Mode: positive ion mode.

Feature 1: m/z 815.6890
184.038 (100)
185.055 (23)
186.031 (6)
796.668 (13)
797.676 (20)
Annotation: A weak lead: SM 42:2;O2, C47H93N2O6P, [M+H]+. What was isolated is the M+2 isotope of that ion. Retention time: 1385 s.

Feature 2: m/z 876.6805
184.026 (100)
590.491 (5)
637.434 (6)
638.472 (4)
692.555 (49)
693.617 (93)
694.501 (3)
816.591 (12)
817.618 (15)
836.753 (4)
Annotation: Tentative composition C52H95NO7P+. This scan alone may not settle the call. Retention time: 1387 s.

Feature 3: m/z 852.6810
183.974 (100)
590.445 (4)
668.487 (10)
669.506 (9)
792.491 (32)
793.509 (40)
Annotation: Tentative composition C50H95NO7P+. This scan alone may not settle the call. Some main peaks are unassigned, so the spectrum may be mixed. Retention time: 1389 s.

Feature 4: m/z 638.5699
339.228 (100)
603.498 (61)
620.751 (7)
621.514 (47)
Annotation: Composition C39H76NO5+; not identified further. This scan alone may not settle the call. Some main peaks are unassigned, so the spectrum may be mixed. Retention time: 1397 s.

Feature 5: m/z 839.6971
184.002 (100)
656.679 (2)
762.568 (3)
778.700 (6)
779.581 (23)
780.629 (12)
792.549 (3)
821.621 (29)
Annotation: Tentative composition C49H96N2O6P+. This scan alone may not settle the call. Retention time: 1398 s.

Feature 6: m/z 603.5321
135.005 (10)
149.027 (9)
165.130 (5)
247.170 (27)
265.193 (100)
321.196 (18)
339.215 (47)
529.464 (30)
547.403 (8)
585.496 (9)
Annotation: Composition C39H71O4+; not identified further. This scan alone may not settle the call. Retention time: 1400 s.

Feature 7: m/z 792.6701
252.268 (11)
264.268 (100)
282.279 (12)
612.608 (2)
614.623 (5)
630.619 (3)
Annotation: Fragment formulas: 614.623 C42H80NO+, 282.279 C18H36NO+, 264.268 C18H34N+, 252.268 C17H34N+. Probably HexCer 42:2;O2, C48H91NO8, as [M+H-H2O]+. Retention time: 1408 s.

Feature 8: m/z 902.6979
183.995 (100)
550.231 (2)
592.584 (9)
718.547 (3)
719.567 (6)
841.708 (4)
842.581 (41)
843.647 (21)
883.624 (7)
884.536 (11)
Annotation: Probably PC O-46:7, C54H96NO7P, as [M+H]+. This scan alone may not settle the call. Retention time: 1414 s.

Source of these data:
Organism or sample type: Homo sapiens
Acquired on: LTQ Velos ETD
Sample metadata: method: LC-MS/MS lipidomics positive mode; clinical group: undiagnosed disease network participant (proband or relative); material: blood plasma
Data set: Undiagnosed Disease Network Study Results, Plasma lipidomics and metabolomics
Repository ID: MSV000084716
